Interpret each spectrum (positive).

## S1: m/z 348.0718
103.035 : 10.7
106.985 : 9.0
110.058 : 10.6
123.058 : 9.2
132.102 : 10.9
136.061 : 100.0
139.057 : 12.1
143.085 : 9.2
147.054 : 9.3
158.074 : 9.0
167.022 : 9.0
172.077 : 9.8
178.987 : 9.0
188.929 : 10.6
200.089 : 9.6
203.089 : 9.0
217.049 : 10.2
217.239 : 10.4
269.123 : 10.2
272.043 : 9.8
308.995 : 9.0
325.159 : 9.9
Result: Ion formula probably C10H15N5O7P+. This scan alone may not settle the call. Retention time: 61 s.

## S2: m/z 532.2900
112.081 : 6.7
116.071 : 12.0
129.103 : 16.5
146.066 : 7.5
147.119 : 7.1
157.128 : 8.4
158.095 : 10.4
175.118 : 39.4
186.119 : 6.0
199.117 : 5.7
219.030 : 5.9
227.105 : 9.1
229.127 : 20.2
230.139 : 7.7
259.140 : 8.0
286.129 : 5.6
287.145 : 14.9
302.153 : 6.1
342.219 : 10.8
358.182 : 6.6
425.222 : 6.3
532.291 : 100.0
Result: Small ions: 129.103 C6H13N2O+, 116.071 C5H10NO2+. Retention time: 183 s.

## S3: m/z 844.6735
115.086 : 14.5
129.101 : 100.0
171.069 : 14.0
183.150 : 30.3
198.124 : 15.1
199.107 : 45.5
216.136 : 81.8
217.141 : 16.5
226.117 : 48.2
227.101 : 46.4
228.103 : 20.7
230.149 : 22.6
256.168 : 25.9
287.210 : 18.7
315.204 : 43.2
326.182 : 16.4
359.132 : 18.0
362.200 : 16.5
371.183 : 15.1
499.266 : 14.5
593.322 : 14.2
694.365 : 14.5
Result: Small ions: 115.086 C5H11N2O+. Retention time: 226 s.

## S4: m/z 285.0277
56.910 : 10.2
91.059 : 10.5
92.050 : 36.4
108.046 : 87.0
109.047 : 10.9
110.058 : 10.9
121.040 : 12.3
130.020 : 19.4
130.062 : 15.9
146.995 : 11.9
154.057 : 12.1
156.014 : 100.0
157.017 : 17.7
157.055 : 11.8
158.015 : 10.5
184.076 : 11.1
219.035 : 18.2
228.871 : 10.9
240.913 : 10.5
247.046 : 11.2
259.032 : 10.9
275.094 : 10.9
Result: Ion formula probably C9H9N4O5S+. Retention time: 228 s.

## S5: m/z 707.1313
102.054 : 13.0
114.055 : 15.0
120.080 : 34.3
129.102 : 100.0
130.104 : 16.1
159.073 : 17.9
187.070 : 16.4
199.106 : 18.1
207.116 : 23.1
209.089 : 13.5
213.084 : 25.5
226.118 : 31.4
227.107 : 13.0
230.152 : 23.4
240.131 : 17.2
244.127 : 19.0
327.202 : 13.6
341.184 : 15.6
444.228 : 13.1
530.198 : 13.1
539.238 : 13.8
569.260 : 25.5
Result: Small ions: 114.055 C5H8NO2+, 102.054 C4H8NO2+. Retention time: 233 s.

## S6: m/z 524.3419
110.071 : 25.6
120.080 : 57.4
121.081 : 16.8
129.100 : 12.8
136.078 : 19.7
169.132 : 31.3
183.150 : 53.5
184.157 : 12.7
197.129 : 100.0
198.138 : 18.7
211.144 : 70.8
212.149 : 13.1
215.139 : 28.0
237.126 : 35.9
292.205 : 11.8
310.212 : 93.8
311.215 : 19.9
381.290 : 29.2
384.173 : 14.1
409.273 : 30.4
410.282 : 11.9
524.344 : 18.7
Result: Ion formula probably C26H46N5O6+. Retention time: 242 s.

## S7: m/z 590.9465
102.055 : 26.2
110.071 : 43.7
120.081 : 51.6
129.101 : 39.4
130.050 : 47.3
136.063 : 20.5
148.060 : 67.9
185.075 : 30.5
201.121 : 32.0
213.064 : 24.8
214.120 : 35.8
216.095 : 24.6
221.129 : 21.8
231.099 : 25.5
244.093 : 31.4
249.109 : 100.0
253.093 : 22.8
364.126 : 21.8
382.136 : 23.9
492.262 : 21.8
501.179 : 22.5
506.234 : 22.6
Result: Small ions: 120.081 C8H10N+, 102.055 C4H8NO2+. Retention time: 256 s.

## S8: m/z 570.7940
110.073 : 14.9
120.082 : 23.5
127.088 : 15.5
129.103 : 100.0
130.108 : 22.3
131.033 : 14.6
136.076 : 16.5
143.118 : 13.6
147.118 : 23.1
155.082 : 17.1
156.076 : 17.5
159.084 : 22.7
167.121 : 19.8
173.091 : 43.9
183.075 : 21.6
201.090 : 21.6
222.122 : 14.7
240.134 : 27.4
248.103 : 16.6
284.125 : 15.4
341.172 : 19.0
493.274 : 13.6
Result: Small ions: 147.118 C11H15+, 129.103 C6H13N2O+, 120.082 C8H10N+. Retention time: 275 s.

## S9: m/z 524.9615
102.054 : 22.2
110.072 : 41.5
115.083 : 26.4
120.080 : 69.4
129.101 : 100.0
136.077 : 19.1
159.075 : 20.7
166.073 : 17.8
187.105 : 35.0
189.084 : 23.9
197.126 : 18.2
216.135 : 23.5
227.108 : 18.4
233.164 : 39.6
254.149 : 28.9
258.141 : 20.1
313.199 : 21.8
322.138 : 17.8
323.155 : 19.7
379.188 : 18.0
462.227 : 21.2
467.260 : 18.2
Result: Small ions: 120.080 C8H10N+, 102.054 C4H8NO2+. Retention time: 279 s.

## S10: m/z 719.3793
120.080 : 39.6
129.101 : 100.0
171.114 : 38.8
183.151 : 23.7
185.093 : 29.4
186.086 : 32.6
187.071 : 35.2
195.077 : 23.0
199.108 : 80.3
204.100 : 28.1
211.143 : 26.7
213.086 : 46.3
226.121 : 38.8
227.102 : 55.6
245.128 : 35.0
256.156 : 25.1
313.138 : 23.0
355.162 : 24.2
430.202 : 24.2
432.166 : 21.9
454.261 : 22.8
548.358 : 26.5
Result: Small ions: 120.080 C8H10N+. Retention time: 279 s.

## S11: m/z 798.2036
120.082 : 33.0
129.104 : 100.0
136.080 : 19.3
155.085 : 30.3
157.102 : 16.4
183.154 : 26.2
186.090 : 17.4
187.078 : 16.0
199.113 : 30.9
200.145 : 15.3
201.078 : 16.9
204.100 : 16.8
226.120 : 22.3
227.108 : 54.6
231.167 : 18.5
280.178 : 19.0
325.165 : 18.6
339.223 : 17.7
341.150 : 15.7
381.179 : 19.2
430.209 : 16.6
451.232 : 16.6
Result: Small ions: 157.102 C12H13+, 155.085 C12H11+. Retention time: 283 s.

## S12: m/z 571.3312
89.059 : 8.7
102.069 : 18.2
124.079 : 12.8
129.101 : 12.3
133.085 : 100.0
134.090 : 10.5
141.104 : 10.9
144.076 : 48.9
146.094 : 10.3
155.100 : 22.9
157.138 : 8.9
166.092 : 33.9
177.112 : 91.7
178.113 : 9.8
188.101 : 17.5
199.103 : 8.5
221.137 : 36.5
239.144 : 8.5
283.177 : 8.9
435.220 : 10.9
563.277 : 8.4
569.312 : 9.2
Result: Small ions: 144.076 C5H10N3O2+, 89.059 C4H9O2+. Retention time: 295 s.

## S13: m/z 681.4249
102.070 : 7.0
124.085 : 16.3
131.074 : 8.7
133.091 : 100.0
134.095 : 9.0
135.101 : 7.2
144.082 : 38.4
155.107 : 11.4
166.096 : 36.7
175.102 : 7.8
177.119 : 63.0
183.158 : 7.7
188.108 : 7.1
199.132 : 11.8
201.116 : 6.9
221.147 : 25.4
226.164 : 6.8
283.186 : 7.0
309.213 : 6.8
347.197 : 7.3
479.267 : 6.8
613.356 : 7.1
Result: Small ions: 135.101 C6H15O3+. Retention time: 313 s.

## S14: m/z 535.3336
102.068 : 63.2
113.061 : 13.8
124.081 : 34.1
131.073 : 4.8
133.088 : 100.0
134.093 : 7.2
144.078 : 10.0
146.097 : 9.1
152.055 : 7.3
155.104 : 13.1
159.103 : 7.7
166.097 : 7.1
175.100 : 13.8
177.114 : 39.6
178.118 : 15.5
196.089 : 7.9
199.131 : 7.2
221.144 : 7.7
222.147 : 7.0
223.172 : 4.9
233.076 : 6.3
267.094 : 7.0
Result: Small ions: 146.097 C10H12N+, 113.061 C6H9O2+. Retention time: 327 s.

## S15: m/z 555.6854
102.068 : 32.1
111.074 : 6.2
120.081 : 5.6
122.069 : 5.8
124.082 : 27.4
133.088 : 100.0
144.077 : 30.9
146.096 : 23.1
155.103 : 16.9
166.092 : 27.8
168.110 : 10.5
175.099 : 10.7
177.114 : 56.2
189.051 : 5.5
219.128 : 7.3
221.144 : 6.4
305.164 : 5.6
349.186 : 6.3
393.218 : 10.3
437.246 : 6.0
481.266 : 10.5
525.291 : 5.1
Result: Small ions: 146.096 C10H12N+, 120.081 C8H10N+. Retention time: 329 s.

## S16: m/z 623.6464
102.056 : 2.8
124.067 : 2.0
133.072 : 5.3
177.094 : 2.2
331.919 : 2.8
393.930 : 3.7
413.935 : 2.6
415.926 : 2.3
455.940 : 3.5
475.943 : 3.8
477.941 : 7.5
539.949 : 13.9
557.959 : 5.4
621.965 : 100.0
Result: Reads as inorganic or metal-containing ion. Retention time: 338 s.

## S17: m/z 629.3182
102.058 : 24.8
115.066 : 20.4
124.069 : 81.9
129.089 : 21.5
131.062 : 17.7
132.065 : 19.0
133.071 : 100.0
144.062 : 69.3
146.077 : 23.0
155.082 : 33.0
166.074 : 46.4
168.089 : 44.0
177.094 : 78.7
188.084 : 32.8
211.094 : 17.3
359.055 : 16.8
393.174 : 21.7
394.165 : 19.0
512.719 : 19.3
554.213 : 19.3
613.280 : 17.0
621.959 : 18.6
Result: Small ions: 132.065 C5H10NO3+. Retention time: 339 s.

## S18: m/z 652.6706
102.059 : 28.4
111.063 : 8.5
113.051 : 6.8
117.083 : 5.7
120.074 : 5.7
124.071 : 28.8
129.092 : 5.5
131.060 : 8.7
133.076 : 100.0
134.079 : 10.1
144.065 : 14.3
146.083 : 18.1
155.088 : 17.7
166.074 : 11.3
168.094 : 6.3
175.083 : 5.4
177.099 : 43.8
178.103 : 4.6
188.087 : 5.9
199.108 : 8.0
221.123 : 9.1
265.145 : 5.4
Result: Small ions: 144.065 C6H10NO3+, 129.092 C7H13O2+. Retention time: 340 s.

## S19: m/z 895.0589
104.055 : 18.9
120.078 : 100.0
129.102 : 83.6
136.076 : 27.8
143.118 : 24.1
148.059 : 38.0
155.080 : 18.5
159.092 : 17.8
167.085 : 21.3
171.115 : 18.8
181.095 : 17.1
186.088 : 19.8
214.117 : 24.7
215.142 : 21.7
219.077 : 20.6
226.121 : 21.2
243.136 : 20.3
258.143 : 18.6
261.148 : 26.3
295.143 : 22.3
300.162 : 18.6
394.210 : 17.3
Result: Small ions: 136.076 C8H10NO+. Retention time: 356 s.

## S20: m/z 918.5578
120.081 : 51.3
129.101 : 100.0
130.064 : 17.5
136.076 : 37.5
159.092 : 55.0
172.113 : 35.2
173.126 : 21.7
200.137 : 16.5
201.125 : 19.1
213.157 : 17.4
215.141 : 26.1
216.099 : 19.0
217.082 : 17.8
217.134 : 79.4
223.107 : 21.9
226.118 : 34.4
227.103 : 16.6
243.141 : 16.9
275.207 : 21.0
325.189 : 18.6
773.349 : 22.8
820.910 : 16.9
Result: Small ions: 136.076 C8H10NO+, 130.064 C9H8N+, 120.081 C8H10N+. Retention time: 357 s.

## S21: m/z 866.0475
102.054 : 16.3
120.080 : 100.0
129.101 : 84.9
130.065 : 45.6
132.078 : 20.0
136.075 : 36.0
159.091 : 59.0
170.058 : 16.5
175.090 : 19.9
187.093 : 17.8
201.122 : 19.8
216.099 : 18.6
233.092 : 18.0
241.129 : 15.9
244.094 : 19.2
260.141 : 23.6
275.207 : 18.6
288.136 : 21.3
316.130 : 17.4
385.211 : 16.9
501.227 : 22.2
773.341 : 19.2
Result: Small ions: 130.065 C9H8N+, 120.080 C8H10N+, 102.054 C4H8NO2+. Retention time: 359 s.

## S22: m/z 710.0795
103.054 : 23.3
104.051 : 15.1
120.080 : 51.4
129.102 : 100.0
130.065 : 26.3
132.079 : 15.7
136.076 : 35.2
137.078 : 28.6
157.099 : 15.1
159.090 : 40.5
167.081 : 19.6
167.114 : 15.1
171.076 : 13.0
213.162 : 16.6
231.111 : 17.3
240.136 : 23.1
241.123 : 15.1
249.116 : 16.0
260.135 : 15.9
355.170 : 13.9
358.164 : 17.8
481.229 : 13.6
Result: Small ions: 130.065 C9H8N+, 103.054 C8H7+. Retention time: 363 s.

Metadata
Organism or sample type: Homo sapiens
Acquired on: maXis
Sample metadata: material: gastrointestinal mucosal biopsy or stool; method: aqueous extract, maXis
Study: Human dataset
